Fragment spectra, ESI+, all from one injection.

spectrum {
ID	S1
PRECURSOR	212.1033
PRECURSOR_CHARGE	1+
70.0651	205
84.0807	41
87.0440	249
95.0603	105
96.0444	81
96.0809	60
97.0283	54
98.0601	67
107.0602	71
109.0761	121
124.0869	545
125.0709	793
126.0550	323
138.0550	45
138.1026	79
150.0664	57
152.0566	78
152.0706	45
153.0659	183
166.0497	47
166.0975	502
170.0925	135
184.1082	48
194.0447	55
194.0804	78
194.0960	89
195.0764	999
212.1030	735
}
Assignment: Composition C9H14N3O3+; not identified further. A better scan would help confirm this. Estimated probability 0.97. tR 1.1 min.
Peaks:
- 212.1030 = C9H14N3O3+ (precursor)
- 195.0764 = C9H11N2O3+ (NH3 lost)
- 184.1082 = C8H14N3O2+ (CO lost)
- 170.0925 = C7H12N3O2+ (C2H2O lost)
- 166.0975 = C8H12N3O+ (CH2O2 lost)
- 166.0497 = C8H8NO3+ (CH6N2 lost)
- 153.0659 = C7H9N2O2+ (C2H5NO lost)
- 152.0706 = C8H10NO2+ (CH4N2O lost)
- 150.0664 = C7H8N3O+ (C2H6O2 lost)
- 138.1026 = C7H12N3+ (C2H2O3 lost)
- 138.0550 = C7H8NO2+ (C2H6N2O lost)
- 126.0550 = C6H8NO2+ (C3H6N2O lost)
- 125.0709 = C6H9N2O+ (C3H5NO2 lost)
- 124.0869 = C6H10N3+ (C3H4O3 lost)
- 109.0761 = C6H9N2+
- 107.0602 = C6H7N2+
- 98.0601 = C5H8NO+
- 97.0283 = C5H5O2+
- 96.0809 = C6H10N+
- 96.0444 = C5H6NO+
- 95.0603 = C5H7N2+
- 87.0440 = C4H7O2+
- 84.0807 = C5H10N+
- 70.0651 = C4H8N+

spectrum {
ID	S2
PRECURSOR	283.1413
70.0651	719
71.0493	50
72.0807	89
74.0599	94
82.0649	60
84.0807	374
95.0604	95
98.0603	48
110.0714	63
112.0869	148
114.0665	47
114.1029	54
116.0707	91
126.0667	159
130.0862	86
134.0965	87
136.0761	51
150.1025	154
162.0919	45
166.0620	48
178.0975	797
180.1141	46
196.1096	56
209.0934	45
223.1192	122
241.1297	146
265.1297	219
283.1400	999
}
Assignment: Best ion formula, uncertain: C12H19N4O4+. Estimated probability 0.74. tR 1.1 min.
Peaks:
- 283.1400 = C12H19N4O4+ (precursor)
- 265.1297 = C12H17N4O3+ (H2O lost)
- 241.1297 = C10H17N4O3+ (C2H2O lost)
- 223.1192 = C10H15N4O2+ (C2H4O2 lost)
- 178.0975 = C9H12N3O+
- 162.0919 = C10H12NO+
- 150.1025 = C8H12N3+
- 136.0761 = C8H10NO+
- 134.0965 = C9H12N+
- 130.0862 = C6H12NO2+
- 126.0667 = C5H8N3O+
- 116.0707 = C5H10NO2+
- 114.1029 = C5H12N3+
- 114.0665 = C4H8N3O+
- 112.0869 = C5H10N3+
- 110.0714 = C5H8N3+
- 98.0603 = C5H8NO+
- 95.0604 = C5H7N2+
- 84.0807 = C5H10N+
- 82.0649 = C5H8N+
- 74.0599 = C3H8NO+
- 72.0807 = C4H10N+
- 71.0493 = C4H7O+
- 70.0651 = C4H8N+

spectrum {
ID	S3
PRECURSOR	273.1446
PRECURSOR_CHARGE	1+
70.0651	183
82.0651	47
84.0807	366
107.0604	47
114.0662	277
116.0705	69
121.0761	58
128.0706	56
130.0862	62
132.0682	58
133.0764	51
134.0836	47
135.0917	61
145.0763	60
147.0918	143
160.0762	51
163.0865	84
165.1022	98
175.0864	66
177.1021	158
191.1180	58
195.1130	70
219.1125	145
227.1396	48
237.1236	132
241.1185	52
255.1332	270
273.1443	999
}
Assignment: Best ion formula, uncertain: C12H21N2O5+. Estimated probability 0.88. tR 1.1 min.
Peaks:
- 273.1443 = C12H21N2O5+ (precursor)
- 255.1332 = C12H19N2O4+ (H2O lost)
- 241.1185 = C11H17N2O4+ (CH4O lost)
- 237.1236 = C12H17N2O3+ (2 H2O lost)
- 227.1396 = C11H19N2O3+ (CH2O2 lost)
- 219.1125 = C12H15N2O2+ (3 H2O lost)
- 195.1130 = C10H15N2O2+ (C2H6O3 lost)
- 191.1180 = C11H15N2O+ (CH6O4 lost)
- 177.1021 = C10H13N2O+ (C2H8O4 lost)
- 175.0864 = C10H11N2O+ (C2H10O4 lost)
- 165.1022 = C9H13N2O+
- 163.0865 = C9H11N2O+
- 160.0762 = C10H10NO+
- 147.0918 = C9H11N2+
- 145.0763 = C9H9N2+
- 135.0917 = C8H11N2+
- 134.0836 = C8H10N2+•
- 133.0764 = C8H9N2+
- 132.0682 = C8H8N2+•
- 130.0862 = C6H12NO2+
- 128.0706 = C6H10NO2+
- 121.0761 = C7H9N2+
- 107.0604 = C6H7N2+
- 84.0807 = C5H10N+
- 82.0651 = C5H8N+
- 70.0651 = C4H8N+

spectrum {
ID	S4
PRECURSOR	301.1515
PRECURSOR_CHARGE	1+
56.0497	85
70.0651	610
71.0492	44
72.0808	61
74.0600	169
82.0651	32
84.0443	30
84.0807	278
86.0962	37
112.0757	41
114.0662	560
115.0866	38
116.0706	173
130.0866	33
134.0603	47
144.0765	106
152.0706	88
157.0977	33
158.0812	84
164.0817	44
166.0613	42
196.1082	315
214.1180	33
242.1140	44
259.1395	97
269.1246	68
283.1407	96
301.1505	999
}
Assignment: Best ion formula, uncertain: C12H21N4O5+. Estimated probability 0.72. tR 1.1 min.
Peaks:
- 301.1505 = C12H21N4O5+ (precursor)
- 283.1407 = C12H19N4O4+ (H2O lost)
- 269.1246 = C11H17N4O4+ (CH4O lost)
- 259.1395 = C10H19N4O4+ (C2H2O lost)
- 242.1140 = C10H16N3O4+ (C2H5NO lost)
- 214.1180 = C9H16N3O3+ (C3H5NO2 lost)
- 196.1082 = C9H14N3O2+
- 166.0613 = C7H8N3O2+
- 164.0817 = C8H10N3O+
- 158.0812 = C7H12NO3+
- 157.0977 = C7H13N2O2+
- 152.0706 = C8H10NO2+
- 144.0765 = C5H10N3O2+
- 134.0603 = C8H8NO+
- 130.0866 = C6H12NO2+
- 115.0866 = C5H11N2O+
- 114.0662 = C4H8N3O+
- 112.0757 = C6H10NO+
- 86.0962 = C5H12N+
- 84.0807 = C5H10N+
- 84.0443 = C4H6NO+
- 82.0651 = C5H8N+
- 74.0600 = C3H8NO+
- 72.0808 = C4H10N+
- 71.0492 = C4H7O+
- 70.0651 = C4H8N+
- 56.0497 = C3H6N+

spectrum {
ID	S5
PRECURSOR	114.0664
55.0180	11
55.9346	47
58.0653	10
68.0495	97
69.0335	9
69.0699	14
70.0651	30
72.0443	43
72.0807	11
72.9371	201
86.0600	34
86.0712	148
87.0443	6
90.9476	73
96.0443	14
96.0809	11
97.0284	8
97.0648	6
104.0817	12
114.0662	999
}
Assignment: Best ion formula, uncertain: C4H8N3O+. tR 1.1 min.

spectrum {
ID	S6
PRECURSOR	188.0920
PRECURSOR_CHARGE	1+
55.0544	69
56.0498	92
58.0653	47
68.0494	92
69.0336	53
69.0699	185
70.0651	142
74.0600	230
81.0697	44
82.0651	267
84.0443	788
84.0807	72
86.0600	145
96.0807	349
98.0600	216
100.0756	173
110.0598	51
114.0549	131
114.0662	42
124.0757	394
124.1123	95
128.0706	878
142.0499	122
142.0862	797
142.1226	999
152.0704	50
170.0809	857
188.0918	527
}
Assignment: Composition C8H14NO4+; not identified further. Estimated probability 0.98. tR 1.1 min.
Peaks:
- 188.0918 = C8H14NO4+ (precursor)
- 170.0809 = C8H12NO3+ (H2O lost)
- 152.0704 = C8H10NO2+ (2 H2O lost)
- 142.0862 = C7H12NO2+ (CH2O2 lost)
- 142.0499 = C6H8NO3+ (C2H6O lost)
- 128.0706 = C6H10NO2+ (C2H4O2 lost)
- 124.0757 = C7H10NO+ (CH2O2 + H2O lost)
- 114.0549 = C5H8NO2+ (C3H6O2 lost)
- 110.0598 = C6H8NO+ (C2H6O3 lost)
- 100.0756 = C5H10NO+ (C3H4O3 lost)
- 98.0600 = C5H8NO+ (C3H6O3 lost)
- 96.0807 = C6H10N+ (C2H4O4 lost)
- 86.0600 = C4H8NO+
- 84.0807 = C5H10N+
- 84.0443 = C4H6NO+
- 82.0651 = C5H8N+
- 81.0697 = C6H9+
- 74.0600 = C3H8NO+
- 70.0651 = C4H8N+
- 69.0699 = C5H9+
- 69.0336 = C4H5O+
- 68.0494 = C4H6N+
- 58.0653 = C3H8N+
- 56.0498 = C3H6N+
- 55.0544 = C4H7+
Ranked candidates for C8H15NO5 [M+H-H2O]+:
- CCC(NC(C(=O)O)C(C)O)C(=O)O: 16%
- other: 84%

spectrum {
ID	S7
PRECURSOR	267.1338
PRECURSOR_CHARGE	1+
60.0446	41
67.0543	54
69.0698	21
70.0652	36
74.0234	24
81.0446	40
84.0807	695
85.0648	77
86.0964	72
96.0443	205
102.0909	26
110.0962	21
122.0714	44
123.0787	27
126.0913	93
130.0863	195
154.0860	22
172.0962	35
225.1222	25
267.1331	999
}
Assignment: Likely formula C13H18N2O4 ([M+H]+, ion C13H19N2O4+). Class: Carboxylic acids and derivatives. Estimated probability 0.71. tR 1.2 min.
Peaks:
- 267.1331 = C13H19N2O4+ (precursor)
- 172.0962 = C8H14NO3+ (C5H5NO lost)
- 130.0863 = C6H12NO2+
- 126.0913 = C7H12NO+
- 96.0443 = C5H6NO+
- 86.0964 = C5H12N+
- 85.0648 = C5H9O+
- 84.0807 = C5H10N+
- 81.0446 = C4H5N2+
- 70.0652 = C4H8N+
- 67.0543 = C5H7+
- 60.0446 = C2H6NO+
Ranked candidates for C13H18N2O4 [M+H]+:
- CC(=O)NC(CCCCn1ccc(=O)cc1)C(=O)O (in silico): 12%
- CC(=O)NC(CCCC[n+]1cccc(O)c1)C(=O)[O-] (in silico): 3%
- other: 85%

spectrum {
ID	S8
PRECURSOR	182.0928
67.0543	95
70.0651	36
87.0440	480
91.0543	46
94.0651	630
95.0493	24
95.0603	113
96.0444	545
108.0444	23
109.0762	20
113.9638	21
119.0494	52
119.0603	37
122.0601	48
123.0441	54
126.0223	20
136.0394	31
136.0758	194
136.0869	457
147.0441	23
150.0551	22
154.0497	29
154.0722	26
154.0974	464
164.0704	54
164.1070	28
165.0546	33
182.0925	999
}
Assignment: Likely formula C8H11N3O2 ([M+H]+, ion C8H12N3O2+). Estimated probability 0.81. tR 1.2 min.
Peaks:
- 182.0925 = C8H12N3O2+ (precursor)
- 154.0974 = C7H12N3O+ (CO lost)
- 136.0869 = C7H10N3+ (CH2O2 lost)
- 136.0394 = C7H6NO2+ (CH6N2 lost)
- 123.0441 = C7H7O2+ (CH5N3 lost)
- 122.0601 = C7H8NO+ (CH4N2O lost)
- 119.0603 = C7H7N2+ (CH5NO2 lost)
- 96.0444 = C5H6NO+ (C3H6N2O lost)
- 95.0603 = C5H7N2+ (C3H5NO2 lost)
- 94.0651 = C6H8N+ (C2H4N2O2 lost)
- 91.0543 = C7H7+ (CH5N3O2 lost)
- 87.0440 = C4H7O2+ (C4H5N3 lost)
- 70.0651 = C4H8N+
- 67.0543 = C5H7+
Ranked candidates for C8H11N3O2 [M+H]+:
- CC(=O)C(=O)NCCc1cnc[nH]1 (in silico): 11%
- other: 89%

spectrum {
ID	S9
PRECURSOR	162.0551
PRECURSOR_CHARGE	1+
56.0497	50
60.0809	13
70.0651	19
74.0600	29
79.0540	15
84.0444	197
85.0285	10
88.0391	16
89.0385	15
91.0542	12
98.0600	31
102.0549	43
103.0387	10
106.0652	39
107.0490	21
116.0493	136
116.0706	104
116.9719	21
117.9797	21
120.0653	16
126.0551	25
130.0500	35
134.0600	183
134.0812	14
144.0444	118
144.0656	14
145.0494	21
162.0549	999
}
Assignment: Composition C9H8NO2+; not identified further. tR 1.2 min.

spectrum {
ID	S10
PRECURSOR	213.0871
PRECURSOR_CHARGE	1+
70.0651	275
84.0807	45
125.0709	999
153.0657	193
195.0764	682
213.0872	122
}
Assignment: [M+H]+ of C9H12N2O4; a weak lead is O=C(O)CC1NC(=O)C2CCCN2C1=O or something close to it. Class: Carboxylic acids and derivatives. Estimated probability 0.57. tR 1.2 min.
Peaks:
- 213.0872 = C9H13N2O4+ (precursor)
- 195.0764 = C9H11N2O3+ (H2O lost)
- 153.0657 = C7H9N2O2+ (C2H4O2 lost)
- 125.0709 = C6H9N2O+ (C3H4O3 lost)
- 84.0807 = C5H10N+
- 70.0651 = C4H8N+
Ranked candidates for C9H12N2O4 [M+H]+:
- O=C(O)CC1NC(=O)C2CCCN2C1=O: 57%
- other: 43%

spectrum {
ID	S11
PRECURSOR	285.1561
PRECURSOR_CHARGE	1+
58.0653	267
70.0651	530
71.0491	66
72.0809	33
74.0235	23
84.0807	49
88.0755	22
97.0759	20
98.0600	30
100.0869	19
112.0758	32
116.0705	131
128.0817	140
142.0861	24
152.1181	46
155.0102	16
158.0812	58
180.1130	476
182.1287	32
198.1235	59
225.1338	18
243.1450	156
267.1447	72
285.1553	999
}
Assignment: Likely formula C12H20N4O4 ([M+H]+, ion C12H21N4O4+). Class: Carboxylic acids and derivatives. Estimated probability 0.81. tR 1.2 min.
Peaks:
- 285.1553 = C12H21N4O4+ (precursor)
- 267.1447 = C12H19N4O3+ (H2O lost)
- 243.1450 = C10H19N4O3+ (C2H2O lost)
- 198.1235 = C9H16N3O2+ (C3H5NO2 lost)
- 182.1287 = C9H16N3O+
- 180.1130 = C9H14N3O+
- 158.0812 = C7H12NO3+
- 152.1181 = C8H14N3+
- 142.0861 = C7H12NO2+
- 128.0817 = C5H10N3O+
- 116.0705 = C5H10NO2+
- 112.0758 = C6H10NO+
- 98.0600 = C5H8NO+
- 88.0755 = C4H10NO+
- 84.0807 = C5H10N+
- 74.0235 = C2H4NO2+
- 72.0809 = C4H10N+
- 71.0491 = C4H7O+
- 70.0651 = C4H8N+
- 58.0653 = C3H8N+
Ranked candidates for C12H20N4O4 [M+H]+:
- CC(=O)NC(CCCN=C1NC(=O)C(C)N1C)C(=O)O (in silico): 13%
- other: 87%

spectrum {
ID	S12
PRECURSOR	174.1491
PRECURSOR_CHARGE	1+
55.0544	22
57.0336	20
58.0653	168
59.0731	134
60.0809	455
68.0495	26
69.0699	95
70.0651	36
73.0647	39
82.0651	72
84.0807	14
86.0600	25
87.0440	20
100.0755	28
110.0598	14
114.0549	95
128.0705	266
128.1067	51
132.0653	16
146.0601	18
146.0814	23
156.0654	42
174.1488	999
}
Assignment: Likely formula C9H19NO2 ([M+H]+, ion C9H20NO2+). Class: Carboxylic acids and derivatives. Estimated probability 0.71. tR 1.2 min.
Peaks:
- 174.1488 = C9H20NO2+ (precursor)
- 128.1067 = C7H14NO+ (C2H6O lost)
- 100.0755 = C5H10NO+ (C4H10O lost)
- 87.0440 = C4H7O2+ (C5H13N lost)
- 86.0600 = C4H8NO+ (C5H12O lost)
- 82.0651 = C5H8N+ (C4H12O2 lost)
- 73.0647 = C4H9O+
- 70.0651 = C4H8N+
- 69.0699 = C5H9+
- 68.0495 = C4H6N+
- 60.0809 = C3H10N+
- 58.0653 = C3H8N+
- 57.0336 = C3H5O+
- 55.0544 = C4H7+
Ranked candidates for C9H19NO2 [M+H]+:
- 3-methyl-2-(trimethylammonio)pentanoate, CCC(C)C(C(=O)[O-])[N+](C)(C)C: 17%
- [(1S)-1-carboxy-3-methylbutyl]-trimethylazanium, CC(C)CC(C(=O)[O-])[N+](C)(C)C: 11%
- other: 72%

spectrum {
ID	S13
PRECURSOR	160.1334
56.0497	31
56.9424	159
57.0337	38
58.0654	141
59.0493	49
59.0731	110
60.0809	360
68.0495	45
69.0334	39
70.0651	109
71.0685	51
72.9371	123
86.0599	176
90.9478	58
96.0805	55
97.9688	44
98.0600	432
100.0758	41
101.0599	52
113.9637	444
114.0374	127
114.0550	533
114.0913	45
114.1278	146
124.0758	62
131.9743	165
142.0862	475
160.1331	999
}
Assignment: Best ion formula, uncertain: C8H18NO2+. tR 1.2 min.

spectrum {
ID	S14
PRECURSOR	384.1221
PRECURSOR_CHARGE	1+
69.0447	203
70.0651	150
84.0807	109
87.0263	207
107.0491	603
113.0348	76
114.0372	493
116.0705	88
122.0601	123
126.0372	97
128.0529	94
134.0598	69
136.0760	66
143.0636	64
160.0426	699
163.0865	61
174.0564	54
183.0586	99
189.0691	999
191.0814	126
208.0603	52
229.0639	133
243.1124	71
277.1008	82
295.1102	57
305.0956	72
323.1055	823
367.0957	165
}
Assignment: [M+H]+ of C16H21N3O6S; a weak lead is amoxicilloic acid, CC1(C)SC(C(NC(=O)C(N)c2ccc(O)cc2)C(=O)O)NC1C(=O)O or something close to it. Class: Carboxylic acids and derivatives. Estimated probability 0.50. tR 1.2 min.
Peaks:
- 367.0957 = C16H19N2O6S+ (NH3 lost)
- 323.1055 = C15H19N2O4S+ (CH3NO2 lost)
- 305.0956 = C15H17N2O3S+ (CH5NO3 lost)
- 295.1102 = C14H19N2O3S+ (C2H3NO3 lost)
- 277.1008 = C14H17N2O2S+
- 243.1124 = C14H15N2O2+
- 229.0639 = C9H13N2O3S+
- 208.0603 = C10H10NO4+
- 191.0814 = C10H11N2O2+
- 183.0586 = C8H11N2OS+
- 163.0865 = C9H11N2O+
- 160.0426 = C6H10NO2S+
- 143.0636 = C6H11N2S+
- 136.0760 = C8H10NO+
- 134.0598 = C8H8NO+
- 128.0529 = C6H10NS+
- 126.0372 = C6H8NS+
- 122.0601 = C7H8NO+
- 116.0705 = C5H10NO2+
- 114.0372 = C5H8NS+
- 113.0348 = C4H5N2O2+
- 107.0491 = C7H7O+
- 87.0263 = C4H7S+
- 84.0807 = C5H10N+
- 70.0651 = C4H8N+
- 69.0447 = C3H5N2+
Ranked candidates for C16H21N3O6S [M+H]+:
- amoxicilloic acid, CC1(C)SC(C(NC(=O)C(N)c2ccc(O)cc2)C(=O)O)NC1C(=O)O: 50%
- CC(C)(S)C(N=CC(NC(=O)C(N)c1ccc(O)cc1)C(=O)O)C(=O)O: 4%
- other: 46%

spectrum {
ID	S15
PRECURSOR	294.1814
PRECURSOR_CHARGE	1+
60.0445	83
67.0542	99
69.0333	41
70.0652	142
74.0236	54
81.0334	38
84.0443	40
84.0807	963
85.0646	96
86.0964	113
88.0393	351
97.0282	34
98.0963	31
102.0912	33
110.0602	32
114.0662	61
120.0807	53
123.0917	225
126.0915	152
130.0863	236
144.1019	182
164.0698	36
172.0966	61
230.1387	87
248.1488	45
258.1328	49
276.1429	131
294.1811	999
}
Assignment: Best ion formula, uncertain: C15H24N3O3+. Estimated probability 0.55. tR 1.2 min.
Peaks:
- 294.1811 = C15H24N3O3+ (precursor)
- 172.0966 = C8H14NO3+
- 144.1019 = C7H14NO2+
- 130.0863 = C6H12NO2+
- 126.0915 = C7H12NO+
- 123.0917 = C7H11N2+
- 120.0807 = C8H10N+
- 114.0662 = C4H8N3O+
- 88.0393 = C3H6NO2+
- 86.0964 = C5H12N+
- 85.0646 = C5H9O+
- 84.0807 = C5H10N+
- 84.0443 = C4H6NO+
- 74.0236 = C2H4NO2+
- 70.0652 = C4H8N+
- 69.0333 = C4H5O+
- 67.0542 = C5H7+
- 60.0445 = C2H6NO+

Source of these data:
Sample origin: Mus musculus
Instrument: Q Exactive
Study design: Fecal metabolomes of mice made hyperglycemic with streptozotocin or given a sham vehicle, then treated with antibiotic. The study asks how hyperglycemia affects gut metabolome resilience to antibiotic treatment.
Material: feces
Strain: C57BL/6J
Method: Q Exactive
Data set: Hyperglycemic Gut Antibiotic Resilience
